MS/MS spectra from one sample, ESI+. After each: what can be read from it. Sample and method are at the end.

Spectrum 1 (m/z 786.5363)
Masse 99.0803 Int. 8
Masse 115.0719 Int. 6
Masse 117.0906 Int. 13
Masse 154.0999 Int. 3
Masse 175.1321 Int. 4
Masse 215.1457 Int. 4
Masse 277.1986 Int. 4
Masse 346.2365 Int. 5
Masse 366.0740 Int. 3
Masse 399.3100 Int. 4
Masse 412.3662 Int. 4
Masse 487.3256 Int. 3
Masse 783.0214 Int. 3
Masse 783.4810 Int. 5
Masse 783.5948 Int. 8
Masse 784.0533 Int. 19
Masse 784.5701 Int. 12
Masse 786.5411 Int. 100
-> Best ion formula, uncertain: C44H78NNaO7P+. This ion alone may not settle the call. Eluted at 8.5 min.

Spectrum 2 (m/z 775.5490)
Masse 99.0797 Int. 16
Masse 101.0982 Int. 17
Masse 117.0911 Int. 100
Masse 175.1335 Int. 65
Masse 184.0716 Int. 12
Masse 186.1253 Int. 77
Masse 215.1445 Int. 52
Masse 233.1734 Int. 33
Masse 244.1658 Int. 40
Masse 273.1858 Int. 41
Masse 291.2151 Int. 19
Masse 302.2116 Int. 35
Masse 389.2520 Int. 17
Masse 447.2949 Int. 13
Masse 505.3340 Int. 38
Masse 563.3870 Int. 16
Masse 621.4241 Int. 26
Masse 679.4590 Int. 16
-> Low-mass fragments fit 117.0911 C6H13O2+. Eluted at 8.5 min.

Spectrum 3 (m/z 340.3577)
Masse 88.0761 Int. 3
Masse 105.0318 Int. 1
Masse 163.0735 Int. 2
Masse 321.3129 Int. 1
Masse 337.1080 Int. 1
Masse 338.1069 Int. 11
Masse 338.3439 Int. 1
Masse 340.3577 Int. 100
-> Best ion formula, uncertain: C22H46NO+. Eluted at 8.5 min.

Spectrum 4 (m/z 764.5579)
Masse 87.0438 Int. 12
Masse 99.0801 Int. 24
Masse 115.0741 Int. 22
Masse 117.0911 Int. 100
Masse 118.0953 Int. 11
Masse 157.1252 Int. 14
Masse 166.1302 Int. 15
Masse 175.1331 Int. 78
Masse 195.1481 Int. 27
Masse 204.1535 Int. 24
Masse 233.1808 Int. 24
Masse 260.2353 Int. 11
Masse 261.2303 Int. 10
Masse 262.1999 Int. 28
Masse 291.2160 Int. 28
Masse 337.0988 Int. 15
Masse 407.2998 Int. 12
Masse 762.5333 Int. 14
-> Tentatively the lipid PC O-36:6 (C44H78NO7P, [M+H]+). This scan alone may not settle the call. Eluted at 8.5 min.
Peak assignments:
  87.0438: C4H7O2+
  99.0801: C6H11O+
  117.0911: C6H13O2+
  175.1331: C9H19O3+
  262.1999: C13H28NO4+

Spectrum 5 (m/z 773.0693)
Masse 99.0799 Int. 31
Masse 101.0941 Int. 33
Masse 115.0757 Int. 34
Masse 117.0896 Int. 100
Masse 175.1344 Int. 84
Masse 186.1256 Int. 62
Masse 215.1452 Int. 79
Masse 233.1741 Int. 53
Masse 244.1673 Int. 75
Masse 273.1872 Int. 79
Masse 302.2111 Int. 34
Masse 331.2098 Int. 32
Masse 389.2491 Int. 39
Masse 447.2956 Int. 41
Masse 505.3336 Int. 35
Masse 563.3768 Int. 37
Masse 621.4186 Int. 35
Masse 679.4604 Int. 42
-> Low-mass fragments fit 115.0757 C6H11O2+. Eluted at 8.6 min.

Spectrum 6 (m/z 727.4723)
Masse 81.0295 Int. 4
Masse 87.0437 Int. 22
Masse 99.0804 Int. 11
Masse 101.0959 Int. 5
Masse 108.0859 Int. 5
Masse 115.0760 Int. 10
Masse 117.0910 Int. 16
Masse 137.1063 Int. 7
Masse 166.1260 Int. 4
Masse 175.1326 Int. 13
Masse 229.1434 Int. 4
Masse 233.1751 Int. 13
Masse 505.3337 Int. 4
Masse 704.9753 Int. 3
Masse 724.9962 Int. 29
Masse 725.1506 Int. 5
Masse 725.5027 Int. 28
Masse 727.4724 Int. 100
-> Low-mass fragments fit 137.1063 C8H13N2+, 117.0910 C6H13O2+, 115.0760 C6H11O2+, 99.0804 C6H11O+, 87.0437 C4H7O2+. Eluted at 8.6 min.

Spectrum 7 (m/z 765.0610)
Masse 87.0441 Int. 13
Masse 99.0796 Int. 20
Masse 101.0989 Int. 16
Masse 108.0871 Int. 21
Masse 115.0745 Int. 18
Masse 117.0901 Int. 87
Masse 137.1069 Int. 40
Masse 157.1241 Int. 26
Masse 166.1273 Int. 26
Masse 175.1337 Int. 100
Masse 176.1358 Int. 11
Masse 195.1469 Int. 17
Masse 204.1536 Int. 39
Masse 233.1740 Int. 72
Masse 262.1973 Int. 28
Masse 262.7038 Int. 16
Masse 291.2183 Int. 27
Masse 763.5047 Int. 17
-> Low-mass fragments fit 137.1069 C8H13N2+, 87.0441 C4H7O2+. Eluted at 8.6 min.

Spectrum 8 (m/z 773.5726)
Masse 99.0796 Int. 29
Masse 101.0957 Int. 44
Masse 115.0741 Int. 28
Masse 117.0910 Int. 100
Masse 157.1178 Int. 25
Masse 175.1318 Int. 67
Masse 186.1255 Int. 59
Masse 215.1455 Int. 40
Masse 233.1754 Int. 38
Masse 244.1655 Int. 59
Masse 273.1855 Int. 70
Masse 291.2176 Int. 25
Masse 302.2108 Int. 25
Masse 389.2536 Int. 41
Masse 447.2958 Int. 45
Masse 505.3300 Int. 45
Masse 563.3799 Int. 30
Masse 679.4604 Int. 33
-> Low-mass fragments fit 117.0910 C6H13O2+. Eluted at 8.6 min.

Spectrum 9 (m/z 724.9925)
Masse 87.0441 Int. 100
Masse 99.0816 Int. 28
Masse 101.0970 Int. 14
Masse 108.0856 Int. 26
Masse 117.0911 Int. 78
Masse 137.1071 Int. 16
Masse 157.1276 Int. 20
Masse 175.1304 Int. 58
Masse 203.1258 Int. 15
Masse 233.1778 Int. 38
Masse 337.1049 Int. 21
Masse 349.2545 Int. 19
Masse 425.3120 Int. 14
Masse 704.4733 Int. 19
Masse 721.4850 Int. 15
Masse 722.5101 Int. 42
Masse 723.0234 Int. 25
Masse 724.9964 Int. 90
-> Low-mass fragments fit 137.1071 C8H13N2+, 117.0911 C6H13O2+, 87.0441 C4H7O2+. Eluted at 8.6 min.

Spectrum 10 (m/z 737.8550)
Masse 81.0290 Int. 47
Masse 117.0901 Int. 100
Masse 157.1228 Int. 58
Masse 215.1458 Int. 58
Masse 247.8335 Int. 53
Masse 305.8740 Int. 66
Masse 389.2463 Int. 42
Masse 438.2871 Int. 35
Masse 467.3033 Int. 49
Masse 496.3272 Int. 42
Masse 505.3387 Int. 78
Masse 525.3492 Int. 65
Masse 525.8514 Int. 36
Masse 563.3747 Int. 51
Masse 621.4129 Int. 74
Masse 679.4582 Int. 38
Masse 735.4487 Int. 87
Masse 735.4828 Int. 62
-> Low-mass fragments fit 157.1228 C9H17O2+. Eluted at 8.6 min.

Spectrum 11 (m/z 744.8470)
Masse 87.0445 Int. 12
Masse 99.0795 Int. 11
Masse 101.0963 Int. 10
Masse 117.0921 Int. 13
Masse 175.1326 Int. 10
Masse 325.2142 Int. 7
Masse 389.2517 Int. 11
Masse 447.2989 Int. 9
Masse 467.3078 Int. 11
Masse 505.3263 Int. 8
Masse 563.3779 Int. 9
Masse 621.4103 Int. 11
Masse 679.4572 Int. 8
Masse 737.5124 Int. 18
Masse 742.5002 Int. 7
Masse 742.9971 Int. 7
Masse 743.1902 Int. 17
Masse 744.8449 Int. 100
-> Low-mass fragments fit 101.0963 C6H13O+, 87.0445 C4H7O2+. Eluted at 8.6 min.

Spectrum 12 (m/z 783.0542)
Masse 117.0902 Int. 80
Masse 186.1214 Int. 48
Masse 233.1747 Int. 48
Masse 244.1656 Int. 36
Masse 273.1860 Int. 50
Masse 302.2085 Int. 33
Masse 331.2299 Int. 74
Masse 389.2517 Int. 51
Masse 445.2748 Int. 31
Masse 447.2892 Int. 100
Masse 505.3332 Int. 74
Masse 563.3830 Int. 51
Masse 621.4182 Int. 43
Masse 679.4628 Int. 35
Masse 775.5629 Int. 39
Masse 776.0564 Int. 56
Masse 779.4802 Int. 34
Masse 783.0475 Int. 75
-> Not annotated. Eluted at 8.6 min.

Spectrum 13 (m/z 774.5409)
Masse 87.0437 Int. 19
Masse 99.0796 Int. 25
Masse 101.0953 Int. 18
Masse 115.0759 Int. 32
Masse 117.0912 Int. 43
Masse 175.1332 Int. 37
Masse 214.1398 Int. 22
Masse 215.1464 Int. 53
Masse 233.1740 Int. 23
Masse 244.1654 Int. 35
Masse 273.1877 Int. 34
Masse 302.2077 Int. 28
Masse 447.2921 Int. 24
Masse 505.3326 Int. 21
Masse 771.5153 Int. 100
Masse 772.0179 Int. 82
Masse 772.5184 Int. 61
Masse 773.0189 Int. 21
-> Low-mass fragments fit 117.0912 C6H13O2+, 115.0759 C6H11O2+, 87.0437 C4H7O2+. Eluted at 8.6 min.

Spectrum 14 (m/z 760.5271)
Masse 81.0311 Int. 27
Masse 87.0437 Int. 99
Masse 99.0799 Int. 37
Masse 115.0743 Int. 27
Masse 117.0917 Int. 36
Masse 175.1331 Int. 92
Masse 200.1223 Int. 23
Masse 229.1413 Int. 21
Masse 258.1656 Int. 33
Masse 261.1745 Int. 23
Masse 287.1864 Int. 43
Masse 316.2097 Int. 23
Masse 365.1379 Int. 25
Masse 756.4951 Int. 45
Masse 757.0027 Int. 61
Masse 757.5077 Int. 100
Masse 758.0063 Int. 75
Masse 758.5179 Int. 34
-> Low-mass fragments fit 117.0917 C6H13O2+, 87.0437 C4H7O2+. Eluted at 8.7 min.

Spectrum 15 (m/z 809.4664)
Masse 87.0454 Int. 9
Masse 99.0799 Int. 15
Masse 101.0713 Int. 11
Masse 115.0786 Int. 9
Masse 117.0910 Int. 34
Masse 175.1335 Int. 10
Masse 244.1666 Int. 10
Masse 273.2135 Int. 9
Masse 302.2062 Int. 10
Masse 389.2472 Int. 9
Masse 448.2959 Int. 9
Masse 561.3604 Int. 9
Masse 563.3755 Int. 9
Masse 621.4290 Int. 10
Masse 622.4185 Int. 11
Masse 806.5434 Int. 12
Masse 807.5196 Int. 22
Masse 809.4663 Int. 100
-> Best ion formula, uncertain: C43H69O14+. This scan alone may not settle the call. Eluted at 8.7 min.

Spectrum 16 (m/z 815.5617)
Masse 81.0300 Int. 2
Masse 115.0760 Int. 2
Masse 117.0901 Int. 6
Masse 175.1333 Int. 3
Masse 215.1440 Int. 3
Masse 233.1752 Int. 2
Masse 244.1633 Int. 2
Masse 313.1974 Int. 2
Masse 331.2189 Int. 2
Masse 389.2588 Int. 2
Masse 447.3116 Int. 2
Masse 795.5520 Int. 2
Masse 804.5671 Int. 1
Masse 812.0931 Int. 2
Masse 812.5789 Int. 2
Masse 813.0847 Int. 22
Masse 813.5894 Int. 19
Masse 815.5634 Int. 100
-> Low-mass fragments fit 115.0760 C6H11O2+. Eluted at 8.7 min.

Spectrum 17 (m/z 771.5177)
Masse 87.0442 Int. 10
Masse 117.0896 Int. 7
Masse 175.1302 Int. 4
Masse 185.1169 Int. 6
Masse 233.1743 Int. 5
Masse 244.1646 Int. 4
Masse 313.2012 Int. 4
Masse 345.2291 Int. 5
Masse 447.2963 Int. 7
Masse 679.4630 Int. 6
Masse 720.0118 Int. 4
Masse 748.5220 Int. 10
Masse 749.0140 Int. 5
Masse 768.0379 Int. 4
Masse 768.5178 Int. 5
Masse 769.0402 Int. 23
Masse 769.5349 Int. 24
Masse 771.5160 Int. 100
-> Low-mass fragments fit 87.0442 C4H7O2+. Eluted at 8.7 min.

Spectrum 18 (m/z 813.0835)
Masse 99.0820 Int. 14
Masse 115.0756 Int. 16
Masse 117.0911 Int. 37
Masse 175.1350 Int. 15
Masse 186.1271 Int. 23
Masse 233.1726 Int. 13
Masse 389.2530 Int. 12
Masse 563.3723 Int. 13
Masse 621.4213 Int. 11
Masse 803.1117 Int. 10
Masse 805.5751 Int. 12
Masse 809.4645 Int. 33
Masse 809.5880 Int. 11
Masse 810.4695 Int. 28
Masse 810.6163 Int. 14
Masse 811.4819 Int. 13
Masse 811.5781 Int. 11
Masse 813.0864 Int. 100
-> Low-mass fragments fit 117.0911 C6H13O2+, 115.0756 C6H11O2+. Eluted at 8.7 min.

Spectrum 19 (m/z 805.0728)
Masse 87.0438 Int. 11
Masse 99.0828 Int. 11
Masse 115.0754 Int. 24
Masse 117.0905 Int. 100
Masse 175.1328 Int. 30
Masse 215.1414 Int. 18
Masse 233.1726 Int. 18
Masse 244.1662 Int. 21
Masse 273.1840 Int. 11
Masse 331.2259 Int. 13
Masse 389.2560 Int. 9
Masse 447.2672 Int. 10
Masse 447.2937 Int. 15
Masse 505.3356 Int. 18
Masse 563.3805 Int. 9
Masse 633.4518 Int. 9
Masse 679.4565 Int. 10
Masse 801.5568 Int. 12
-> Low-mass fragments fit 115.0754 C6H11O2+, 87.0438 C4H7O2+. Eluted at 8.7 min.

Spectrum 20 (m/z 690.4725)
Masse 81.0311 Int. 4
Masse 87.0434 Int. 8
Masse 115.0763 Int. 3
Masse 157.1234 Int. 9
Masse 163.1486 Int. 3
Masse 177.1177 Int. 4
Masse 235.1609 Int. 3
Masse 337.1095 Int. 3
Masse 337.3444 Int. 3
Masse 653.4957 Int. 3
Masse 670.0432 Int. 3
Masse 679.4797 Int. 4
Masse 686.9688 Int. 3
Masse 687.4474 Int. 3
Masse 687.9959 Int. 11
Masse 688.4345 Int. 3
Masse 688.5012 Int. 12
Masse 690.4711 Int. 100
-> Low-mass fragments fit 163.1486 C12H19+, 87.0434 C4H7O2+. Eluted at 8.7 min.

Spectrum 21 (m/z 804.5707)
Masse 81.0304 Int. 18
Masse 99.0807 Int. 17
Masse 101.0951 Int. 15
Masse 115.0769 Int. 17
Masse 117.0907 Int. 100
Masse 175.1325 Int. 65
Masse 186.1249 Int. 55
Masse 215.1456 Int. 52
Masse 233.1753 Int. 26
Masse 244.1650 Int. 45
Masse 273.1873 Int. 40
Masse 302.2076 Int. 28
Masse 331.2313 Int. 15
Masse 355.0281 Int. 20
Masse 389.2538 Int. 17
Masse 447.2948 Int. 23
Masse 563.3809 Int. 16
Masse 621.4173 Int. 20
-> Low-mass fragments fit 99.0807 C6H11O+. Eluted at 8.7 min.

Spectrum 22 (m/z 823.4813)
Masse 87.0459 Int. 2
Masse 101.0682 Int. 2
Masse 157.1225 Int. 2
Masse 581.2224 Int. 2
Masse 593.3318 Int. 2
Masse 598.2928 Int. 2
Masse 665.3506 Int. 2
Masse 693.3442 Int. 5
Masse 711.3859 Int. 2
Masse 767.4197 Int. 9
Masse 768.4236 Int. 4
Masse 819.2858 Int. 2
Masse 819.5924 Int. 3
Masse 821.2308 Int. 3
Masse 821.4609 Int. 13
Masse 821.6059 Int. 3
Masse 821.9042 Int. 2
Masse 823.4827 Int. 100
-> Best ion formula, uncertain: C42H72NaO14+. Eluted at 8.7 min.

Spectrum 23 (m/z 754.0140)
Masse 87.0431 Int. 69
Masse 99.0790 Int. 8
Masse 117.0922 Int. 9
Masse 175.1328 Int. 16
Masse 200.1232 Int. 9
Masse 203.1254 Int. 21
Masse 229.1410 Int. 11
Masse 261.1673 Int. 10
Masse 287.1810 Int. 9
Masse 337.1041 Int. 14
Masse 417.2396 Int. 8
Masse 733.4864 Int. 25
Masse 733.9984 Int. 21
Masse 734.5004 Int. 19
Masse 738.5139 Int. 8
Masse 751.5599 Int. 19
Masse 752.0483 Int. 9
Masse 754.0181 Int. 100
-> Low-mass fragments fit 87.0431 C4H7O2+. Eluted at 8.7 min.

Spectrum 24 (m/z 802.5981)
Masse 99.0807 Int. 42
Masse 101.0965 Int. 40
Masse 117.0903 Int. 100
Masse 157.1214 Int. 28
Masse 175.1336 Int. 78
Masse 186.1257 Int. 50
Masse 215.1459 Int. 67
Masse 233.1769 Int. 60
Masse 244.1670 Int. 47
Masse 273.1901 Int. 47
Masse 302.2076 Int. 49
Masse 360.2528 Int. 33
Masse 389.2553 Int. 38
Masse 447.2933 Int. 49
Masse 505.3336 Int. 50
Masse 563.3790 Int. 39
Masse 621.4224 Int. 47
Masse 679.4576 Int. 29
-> Low-mass fragments fit 101.0965 C6H13O+, 99.0807 C6H11O+. Eluted at 8.7 min.

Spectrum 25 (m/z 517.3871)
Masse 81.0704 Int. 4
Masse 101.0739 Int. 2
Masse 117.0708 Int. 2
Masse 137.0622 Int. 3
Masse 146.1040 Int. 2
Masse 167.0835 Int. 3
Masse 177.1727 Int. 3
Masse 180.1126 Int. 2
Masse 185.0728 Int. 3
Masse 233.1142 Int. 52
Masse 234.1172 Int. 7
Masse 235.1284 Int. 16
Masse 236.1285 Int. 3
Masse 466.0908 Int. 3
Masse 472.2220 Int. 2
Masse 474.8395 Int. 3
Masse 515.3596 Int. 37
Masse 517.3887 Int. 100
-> Best ion formula, uncertain: C30H54NaO5+. This scan alone may not settle the call. Eluted at 8.8 min.

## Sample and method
Organism: Homo sapiens
Instrument: maXis
Material: feces
Project: Danone fermentation study
Keywords: fecal, fermentation, fermented foods
MassIVE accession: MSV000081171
